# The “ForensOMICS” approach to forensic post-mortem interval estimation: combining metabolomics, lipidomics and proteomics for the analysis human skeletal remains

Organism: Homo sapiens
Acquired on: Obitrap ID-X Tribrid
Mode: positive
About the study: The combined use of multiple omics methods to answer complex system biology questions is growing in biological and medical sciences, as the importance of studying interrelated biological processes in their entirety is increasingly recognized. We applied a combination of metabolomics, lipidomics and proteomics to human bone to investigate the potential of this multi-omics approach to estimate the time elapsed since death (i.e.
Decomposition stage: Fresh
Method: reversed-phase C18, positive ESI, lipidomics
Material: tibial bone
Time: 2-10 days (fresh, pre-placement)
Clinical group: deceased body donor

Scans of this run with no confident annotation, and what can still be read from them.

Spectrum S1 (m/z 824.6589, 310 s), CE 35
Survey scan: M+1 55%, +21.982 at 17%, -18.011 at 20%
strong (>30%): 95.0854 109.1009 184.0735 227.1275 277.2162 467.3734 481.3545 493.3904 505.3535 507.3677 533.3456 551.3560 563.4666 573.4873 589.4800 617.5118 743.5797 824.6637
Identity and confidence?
Low-mass fragments fit 109.1009 C8H13+, 95.0854 C7H11+. No formula scored well. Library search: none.

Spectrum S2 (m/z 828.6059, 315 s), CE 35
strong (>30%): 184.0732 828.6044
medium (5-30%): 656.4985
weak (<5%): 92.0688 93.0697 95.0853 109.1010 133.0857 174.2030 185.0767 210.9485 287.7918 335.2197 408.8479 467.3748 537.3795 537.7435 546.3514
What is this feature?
Low-mass fragments fit 109.1010 C8H13+, 95.0853 C7H11+, 93.0697 C7H9+. No formula scored well. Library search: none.

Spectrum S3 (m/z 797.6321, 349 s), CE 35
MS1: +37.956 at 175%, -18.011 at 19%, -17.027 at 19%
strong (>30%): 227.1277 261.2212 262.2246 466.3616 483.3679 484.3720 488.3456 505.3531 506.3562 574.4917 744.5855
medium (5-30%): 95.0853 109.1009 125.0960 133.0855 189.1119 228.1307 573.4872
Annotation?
Best ion formula, uncertain: C46H86NO9+.

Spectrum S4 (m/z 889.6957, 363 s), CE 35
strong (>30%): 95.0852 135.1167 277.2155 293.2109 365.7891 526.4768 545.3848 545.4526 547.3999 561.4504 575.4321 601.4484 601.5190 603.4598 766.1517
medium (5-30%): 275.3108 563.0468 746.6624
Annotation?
Low-mass fragments fit 135.1167 C10H15+, 95.0852 C7H11+. No formula scored well. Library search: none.

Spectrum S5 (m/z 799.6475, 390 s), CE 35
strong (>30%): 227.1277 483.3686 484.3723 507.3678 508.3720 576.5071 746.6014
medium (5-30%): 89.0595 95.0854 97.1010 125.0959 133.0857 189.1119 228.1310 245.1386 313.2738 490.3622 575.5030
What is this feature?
Low-mass fragments fit 125.0959 C8H13O+, 97.1010 C7H13+, 95.0854 C7H11+, 89.0595 C4H9O2+. No formula scored well. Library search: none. The spectrum may be mixed.

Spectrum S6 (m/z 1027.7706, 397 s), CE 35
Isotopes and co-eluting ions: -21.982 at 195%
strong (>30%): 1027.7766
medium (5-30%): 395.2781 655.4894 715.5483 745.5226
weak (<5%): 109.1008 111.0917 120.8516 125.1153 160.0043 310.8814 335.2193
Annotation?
Low-mass fragments fit 111.0917 C6H11N2+, 109.1008 C8H13+. No formula scored well. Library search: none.

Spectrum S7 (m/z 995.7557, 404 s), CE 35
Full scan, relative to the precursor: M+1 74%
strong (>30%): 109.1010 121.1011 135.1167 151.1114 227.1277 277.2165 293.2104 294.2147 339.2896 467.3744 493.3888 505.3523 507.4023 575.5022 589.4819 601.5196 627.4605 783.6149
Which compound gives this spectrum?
Low-mass fragments fit 151.1114 C10H15O+, 135.1167 C10H15+, 121.1011 C9H13+, 109.1010 C8H13+. No formula scored well. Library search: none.

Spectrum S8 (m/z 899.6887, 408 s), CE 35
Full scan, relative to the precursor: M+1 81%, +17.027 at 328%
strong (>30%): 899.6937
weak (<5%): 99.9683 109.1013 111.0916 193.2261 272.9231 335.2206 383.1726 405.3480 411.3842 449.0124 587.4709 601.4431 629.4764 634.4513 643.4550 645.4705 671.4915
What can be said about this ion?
Low-mass fragments fit 111.0916 C6H11N2+, 109.1013 C8H13+. No formula scored well. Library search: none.
